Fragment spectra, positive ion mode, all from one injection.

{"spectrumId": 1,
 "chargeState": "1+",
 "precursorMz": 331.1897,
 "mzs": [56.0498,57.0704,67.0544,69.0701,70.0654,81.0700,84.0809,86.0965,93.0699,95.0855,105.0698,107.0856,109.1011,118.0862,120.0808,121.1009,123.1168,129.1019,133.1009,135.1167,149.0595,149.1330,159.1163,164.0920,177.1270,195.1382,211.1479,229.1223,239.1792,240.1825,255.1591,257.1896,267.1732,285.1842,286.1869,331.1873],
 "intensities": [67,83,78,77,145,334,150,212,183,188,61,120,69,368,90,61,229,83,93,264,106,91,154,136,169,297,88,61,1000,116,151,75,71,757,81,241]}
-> Losses from the precursor: CH2O2 to 285.1842. Small ions: 159.1163 C12H15+, 149.1330 C11H17+, 135.1167 C10H15+, 123.1168 C9H15+, 121.1009 C9H13+, 120.0808 C8H10N+, 118.0862 C5H12NO2+, 109.1011 C8H13+, 107.0856 C8H11+, 105.0698 C8H9+, 95.0855 C7H11+, 93.0699 C7H9+, 86.0965 C5H12N+, 84.0809 C5H10N+, 81.0700 C6H9+, 70.0654 C4H8N+, 69.0701 C5H9+, 67.0544 C5H7+, 57.0704 C4H9+, 56.0498 C3H6N+. No confident formula. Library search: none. Retention time: 307 s.

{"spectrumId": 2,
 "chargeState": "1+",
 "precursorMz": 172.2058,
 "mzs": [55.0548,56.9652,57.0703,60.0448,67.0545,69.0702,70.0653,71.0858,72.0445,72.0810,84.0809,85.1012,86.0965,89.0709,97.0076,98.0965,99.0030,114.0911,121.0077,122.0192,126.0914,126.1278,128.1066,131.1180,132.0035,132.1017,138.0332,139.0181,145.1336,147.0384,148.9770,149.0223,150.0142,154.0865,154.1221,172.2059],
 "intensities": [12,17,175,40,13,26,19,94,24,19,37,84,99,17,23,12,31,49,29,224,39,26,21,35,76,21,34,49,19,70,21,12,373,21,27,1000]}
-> Ion C11H26N+, likely [M+H]+ of C11H25N; structure open. Retention time: 317 s.

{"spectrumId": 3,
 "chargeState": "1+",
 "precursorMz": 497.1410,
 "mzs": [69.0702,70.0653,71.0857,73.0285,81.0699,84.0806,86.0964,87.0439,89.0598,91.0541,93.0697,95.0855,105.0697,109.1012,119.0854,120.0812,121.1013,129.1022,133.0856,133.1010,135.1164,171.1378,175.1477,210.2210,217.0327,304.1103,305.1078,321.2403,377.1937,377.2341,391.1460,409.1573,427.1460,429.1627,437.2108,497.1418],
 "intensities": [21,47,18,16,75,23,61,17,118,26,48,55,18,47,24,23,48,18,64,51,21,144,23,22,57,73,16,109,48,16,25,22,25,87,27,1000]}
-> Small ions: 171.1378 C10H19O2+, 135.1164 C10H15+, 129.1022 C6H13N2O+, 121.1013 C9H13+, 120.0812 C8H10N+, 119.0854 C9H11+, 109.1012 C8H13+, 105.0697 C8H9+, 95.0855 C7H11+, 93.0697 C7H9+, 91.0541 C7H7+, 89.0598 C4H9O2+, 87.0439 C4H7O2+, 86.0964 C5H12N+, 84.0806 C5H10N+, 81.0699 C6H9+, 73.0285 C3H5O2+, 71.0857 C5H11+, 70.0653 C4H8N+, 69.0702 C5H9+. No confident formula. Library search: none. Retention time: 319 s.

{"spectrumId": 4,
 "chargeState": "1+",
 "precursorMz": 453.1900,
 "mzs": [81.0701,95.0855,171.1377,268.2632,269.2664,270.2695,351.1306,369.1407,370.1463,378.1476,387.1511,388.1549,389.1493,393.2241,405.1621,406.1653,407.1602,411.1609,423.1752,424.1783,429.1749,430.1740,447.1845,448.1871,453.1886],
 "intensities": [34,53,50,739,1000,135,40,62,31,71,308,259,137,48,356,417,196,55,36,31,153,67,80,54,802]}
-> Tentative composition C24H30NaO7+. This scan alone may not settle the call. Much of the strong signal is not assigned to this ion. Retention time: 328 s.

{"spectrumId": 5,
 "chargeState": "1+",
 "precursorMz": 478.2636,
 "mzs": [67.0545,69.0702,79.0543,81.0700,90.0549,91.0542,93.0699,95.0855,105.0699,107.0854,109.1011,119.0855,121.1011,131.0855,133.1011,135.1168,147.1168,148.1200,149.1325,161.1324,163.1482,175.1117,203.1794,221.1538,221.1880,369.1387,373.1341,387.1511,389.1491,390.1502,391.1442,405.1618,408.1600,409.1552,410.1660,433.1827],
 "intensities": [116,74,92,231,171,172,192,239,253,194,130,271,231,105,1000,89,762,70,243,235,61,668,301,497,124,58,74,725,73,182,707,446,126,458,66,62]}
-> Small ions: 163.1482 C12H19+, 161.1324 C12H17+, 149.1325 C11H17+, 147.1168 C11H15+, 135.1168 C10H15+, 131.0855 C10H11+, 121.1011 C9H13+, 119.0855 C9H11+, 109.1011 C8H13+, 107.0854 C8H11+, 105.0699 C8H9+, 95.0855 C7H11+, 93.0699 C7H9+, 91.0542 C7H7+, 90.0549 C3H8NO2+, 81.0700 C6H9+, 79.0543 C6H7+, 69.0702 C5H9+, 67.0545 C5H7+. No confident formula. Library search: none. Retention time: 331 s.

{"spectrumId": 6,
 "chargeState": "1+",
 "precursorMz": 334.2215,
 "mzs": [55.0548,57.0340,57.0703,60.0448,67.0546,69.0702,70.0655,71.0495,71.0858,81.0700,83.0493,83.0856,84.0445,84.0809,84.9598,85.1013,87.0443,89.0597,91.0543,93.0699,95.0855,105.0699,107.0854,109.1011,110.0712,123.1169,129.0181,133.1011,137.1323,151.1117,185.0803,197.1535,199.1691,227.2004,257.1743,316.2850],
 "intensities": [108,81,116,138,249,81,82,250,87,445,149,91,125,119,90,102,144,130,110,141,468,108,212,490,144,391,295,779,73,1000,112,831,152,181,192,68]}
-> Tentative composition C16H32NO6+. Estimated probability 0.61. Retention time: 351 s.
Peak formulas, by exact mass: m/z 55.0548 C4H7+ | m/z 57.0340 C3H5O+ | m/z 57.0703 C4H9+ | m/z 67.0546 C5H7+ | m/z 69.0702 C5H9+ | m/z 71.0495 C4H7O+ | m/z 71.0858 C5H11+ | m/z 81.0700 C6H9+ | m/z 83.0493 C5H7O+ | m/z 83.0856 C6H11+ | m/z 85.1013 C6H13+ | m/z 87.0443 C4H7O2+ | m/z 89.0597 C4H9O2+ | m/z 91.0543 C7H7+ | m/z 93.0699 C7H9+ | m/z 95.0855 C7H11+ | m/z 105.0699 C8H9+ | m/z 107.0854 C8H11+ | m/z 109.1011 C8H13+ | m/z 123.1169 C9H15+ | m/z 129.0181 C5H5O4+ | m/z 137.1323 C10H17+ | m/z 151.1117 C10H15O+ | m/z 197.1535 C12H21O2+ | m/z 199.1691 C12H23O2+ | m/z 227.2004 C14H27O2+ | m/z 257.1743 C14H25O4+ loss of C2H7NO2

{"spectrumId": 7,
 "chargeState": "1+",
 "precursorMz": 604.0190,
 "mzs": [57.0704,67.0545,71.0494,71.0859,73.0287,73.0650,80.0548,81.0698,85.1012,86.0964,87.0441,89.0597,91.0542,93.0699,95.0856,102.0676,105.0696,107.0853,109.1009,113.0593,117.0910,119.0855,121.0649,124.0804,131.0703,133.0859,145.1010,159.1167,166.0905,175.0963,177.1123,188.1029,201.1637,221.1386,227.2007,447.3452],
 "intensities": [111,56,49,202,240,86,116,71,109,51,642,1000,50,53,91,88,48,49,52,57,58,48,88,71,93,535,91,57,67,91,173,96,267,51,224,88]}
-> Small ions: 159.1167 C12H15+, 145.1010 C11H13+, 131.0703 C6H11O3+, 121.0649 C8H9O+, 117.0910 C6H13O2+, 109.1009 C8H13+, 95.0856 C7H11+, 93.0699 C7H9+, 89.0597 C4H9O2+, 87.0441 C4H7O2+, 86.0964 C5H12N+, 85.1012 C6H13+, 81.0698 C6H9+, 73.0650 C4H9O+, 73.0287 C3H5O2+, 71.0859 C5H11+, 67.0545 C5H7+, 57.0704 C4H9+. No confident formula. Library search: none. Retention time: 354 s.

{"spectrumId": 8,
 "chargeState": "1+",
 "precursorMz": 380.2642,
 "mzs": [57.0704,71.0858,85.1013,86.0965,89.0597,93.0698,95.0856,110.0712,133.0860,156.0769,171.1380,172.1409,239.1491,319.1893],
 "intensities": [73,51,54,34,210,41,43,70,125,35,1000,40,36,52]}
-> Small ions: 171.1380 C10H19O2+, 110.0712 C5H8N3+, 89.0597 C4H9O2+, 85.1013 C6H13+, 71.0858 C5H11+, 57.0704 C4H9+. Formula candidates: C18H38NO7+ (80% of fragment height). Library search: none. Retention time: 366 s.

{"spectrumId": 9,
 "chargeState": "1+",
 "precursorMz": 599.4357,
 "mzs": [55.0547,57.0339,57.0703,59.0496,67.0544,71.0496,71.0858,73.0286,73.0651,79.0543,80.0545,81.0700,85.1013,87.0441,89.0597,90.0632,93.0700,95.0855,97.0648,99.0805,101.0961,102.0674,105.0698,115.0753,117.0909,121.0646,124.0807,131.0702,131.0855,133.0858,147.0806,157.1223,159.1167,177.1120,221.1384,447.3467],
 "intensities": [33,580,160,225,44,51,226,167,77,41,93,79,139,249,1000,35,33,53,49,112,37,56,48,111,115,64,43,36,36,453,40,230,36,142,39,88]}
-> Ion C30H63O11+, likely [M+H]+ of C30H62O11; structure open. Estimated probability 0.76. Retention time: 373 s.
Peak formulas, by exact mass: m/z 57.0339 C3H5O+ | m/z 57.0703 C4H9+ | m/z 59.0496 C3H7O+ | m/z 67.0544 C5H7+ | m/z 71.0496 C4H7O+ | m/z 71.0858 C5H11+ | m/z 73.0286 C3H5O2+ | m/z 73.0651 C4H9O+ | m/z 79.0543 C6H7+ | m/z 81.0700 C6H9+ | m/z 85.1013 C6H13+ | m/z 87.0441 C4H7O2+ | m/z 89.0597 C4H9O2+ | m/z 95.0855 C7H11+ | m/z 97.0648 C6H9O+ | m/z 99.0805 C6H11O+ | m/z 105.0698 C8H9+ | m/z 115.0753 C6H11O2+ | m/z 117.0909 C6H13O2+ | m/z 121.0646 C8H9O+ | m/z 157.1223 C9H17O2+ | m/z 177.1120 C8H17O4+

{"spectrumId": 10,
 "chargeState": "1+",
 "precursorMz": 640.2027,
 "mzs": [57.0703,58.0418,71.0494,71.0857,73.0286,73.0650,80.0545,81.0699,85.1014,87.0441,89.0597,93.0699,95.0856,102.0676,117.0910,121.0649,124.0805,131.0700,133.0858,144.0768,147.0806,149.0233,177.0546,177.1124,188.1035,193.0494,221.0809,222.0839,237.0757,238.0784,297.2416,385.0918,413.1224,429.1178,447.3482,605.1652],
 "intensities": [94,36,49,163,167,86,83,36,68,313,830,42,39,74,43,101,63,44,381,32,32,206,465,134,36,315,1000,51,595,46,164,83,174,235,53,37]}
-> Small ions: 121.0649 C8H9O+, 89.0597 C4H9O2+, 87.0441 C4H7O2+, 85.1014 C6H13+, 73.0650 C4H9O+, 73.0286 C3H5O2+, 71.0857 C5H11+, 57.0703 C4H9+. Formula candidates: C32H34NO13+ (97% of fragment height). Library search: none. Retention time: 381 s.

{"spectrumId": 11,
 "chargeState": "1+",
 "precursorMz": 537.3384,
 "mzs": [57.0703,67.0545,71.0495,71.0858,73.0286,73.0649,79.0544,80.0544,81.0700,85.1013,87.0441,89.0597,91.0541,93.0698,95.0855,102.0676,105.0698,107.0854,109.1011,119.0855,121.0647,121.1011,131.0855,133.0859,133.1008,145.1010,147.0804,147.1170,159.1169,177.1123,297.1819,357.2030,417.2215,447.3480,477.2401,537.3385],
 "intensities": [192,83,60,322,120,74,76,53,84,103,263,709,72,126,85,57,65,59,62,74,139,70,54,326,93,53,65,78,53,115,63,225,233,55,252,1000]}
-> Tentatively CC(C)(C)CC(C)(C)c1ccc(OCCOCCOCCOCCOCCOCCOCCO)cc1 (C28H50O8, [M+Na]+). This ion alone may not settle the call. Estimated probability 0.66. Retention time: 382 s.
Peak formulas, by exact mass: m/z 57.0703 C4H9+ | m/z 67.0545 C5H7+ | m/z 71.0495 C4H7O+ | m/z 71.0858 C5H11+ | m/z 73.0286 C3H5O2+ | m/z 73.0649 C4H9O+ | m/z 79.0544 C6H7+ | m/z 81.0700 C6H9+ | m/z 85.1013 C6H13+ | m/z 87.0441 C4H7O2+ | m/z 91.0541 C7H7+ | m/z 93.0698 C7H9+ | m/z 95.0855 C7H11+ | m/z 105.0698 C8H9+ | m/z 107.0854 C8H11+ | m/z 109.1011 C8H13+ | m/z 119.0855 C9H11+ | m/z 121.0647 C8H9O+ | m/z 121.1011 C9H13+ | m/z 131.0855 C10H11+ | m/z 145.1010 C11H13+ | m/z 147.0804 C10H11O+ | m/z 147.1170 C11H15+ | m/z 159.1169 C12H15+ | m/z 537.3385 C28H50NaO8+ (precursor)

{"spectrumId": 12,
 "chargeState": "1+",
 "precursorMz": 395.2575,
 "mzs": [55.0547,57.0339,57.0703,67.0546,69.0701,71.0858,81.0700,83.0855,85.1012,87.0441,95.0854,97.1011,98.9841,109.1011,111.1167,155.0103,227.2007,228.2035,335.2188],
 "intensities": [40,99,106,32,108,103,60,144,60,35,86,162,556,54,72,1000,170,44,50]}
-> Small ions: 111.1167 C8H15+, 109.1011 C8H13+, 97.1011 C7H13+, 95.0854 C7H11+, 85.1012 C6H13+, 83.0855 C6H11+, 81.0700 C6H9+, 71.0858 C5H11+, 69.0701 C5H9+, 57.0703 C4H9+, 57.0339 C3H5O+. No confident formula. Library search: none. Retention time: 404 s.

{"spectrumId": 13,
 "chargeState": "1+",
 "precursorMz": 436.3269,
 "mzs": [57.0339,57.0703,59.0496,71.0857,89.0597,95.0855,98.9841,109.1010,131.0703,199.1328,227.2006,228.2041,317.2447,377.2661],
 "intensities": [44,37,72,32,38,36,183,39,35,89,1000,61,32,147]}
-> Tentative composition C22H46NO7+. This scan alone may not settle the call. Estimated probability 0.62. Retention time: 452 s.
Peak formulas, by exact mass: m/z 57.0339 C3H5O+ | m/z 59.0496 C3H7O+ | m/z 199.1328 C11H19O3+ | m/z 227.2006 C14H27O2+
Chance of each structure for C22H42O7 [M+NH4]+: CCCCCCCCCCCCCC(=O)OCCOCCOCCOCC(=O)O (in silico) (9%) | 2-[2-[2-(2-acetyloxyethoxy)ethoxy]ethoxy]ethyl dodecanoate, CCCCCCCCCCCC(=O)OCCOCCOCCOCCOC(C)=O (5%) | something else (86%)

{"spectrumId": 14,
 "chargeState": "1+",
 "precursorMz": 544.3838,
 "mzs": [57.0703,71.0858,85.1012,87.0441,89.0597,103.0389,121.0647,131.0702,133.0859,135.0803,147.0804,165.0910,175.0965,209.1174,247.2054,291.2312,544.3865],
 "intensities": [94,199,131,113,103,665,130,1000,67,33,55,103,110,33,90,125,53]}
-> Tentative composition C29H54NO8+. Estimated probability 0.83. Retention time: 453 s.
Peak formulas, by exact mass: m/z 57.0703 C4H9+ | m/z 71.0858 C5H11+ | m/z 85.1012 C6H13+ | m/z 87.0441 C4H7O2+ | m/z 103.0389 C4H7O3+ | m/z 121.0647 C8H9O+ | m/z 131.0702 C6H11O3+ | m/z 147.0804 C10H11O+ | m/z 165.0910 C10H13O2+ | m/z 175.0965 C8H15O4+ | m/z 247.2054 C17H27O+ | m/z 291.2312 C19H31O2+ | m/z 544.3865 C29H54NO8+ (precursor)

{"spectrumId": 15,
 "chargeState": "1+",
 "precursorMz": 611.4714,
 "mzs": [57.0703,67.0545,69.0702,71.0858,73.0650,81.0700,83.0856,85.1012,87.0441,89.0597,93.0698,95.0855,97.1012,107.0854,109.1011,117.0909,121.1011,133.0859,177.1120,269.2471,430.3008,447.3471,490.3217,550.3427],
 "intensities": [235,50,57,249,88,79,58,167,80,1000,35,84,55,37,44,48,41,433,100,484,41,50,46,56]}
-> Tentatively CCCCCCCCCCCCCCOCCOCCOCCOCCOCCOCCOCCOCCOCCO or a related isomer (C32H66O10, [M+H]+). Estimated probability 0.52. Retention time: 457 s.
Peak formulas, by exact mass: m/z 57.0703 C4H9+ | m/z 67.0545 C5H7+ | m/z 69.0702 C5H9+ | m/z 71.0858 C5H11+ | m/z 73.0650 C4H9O+ | m/z 81.0700 C6H9+ | m/z 83.0856 C6H11+ | m/z 85.1012 C6H13+ | m/z 87.0441 C4H7O2+ | m/z 89.0597 C4H9O2+ | m/z 95.0855 C7H11+ | m/z 97.1012 C7H13+ | m/z 109.1011 C8H13+ | m/z 117.0909 C6H13O2+ | m/z 121.1011 C9H13+ | m/z 177.1120 C8H17O4+ | m/z 269.2471 C17H33O2+
Chance of each structure for C32H66O10 [M+H]+: CCCCCCCCCCCCCCOCCOCCOCCOCCOCCOCCOCCOCCOCCO (52%) | something else (48%)

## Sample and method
Source: Homo sapiens
Instrument: Q Exactive
Study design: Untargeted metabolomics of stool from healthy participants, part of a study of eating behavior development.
Clinical group: healthy
Method: C18 RP-UHPLC, Q Exactive, positive mode
Extract: ethanol-water (9:1)
Material: stool
Data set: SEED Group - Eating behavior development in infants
Tags: Metabolomics
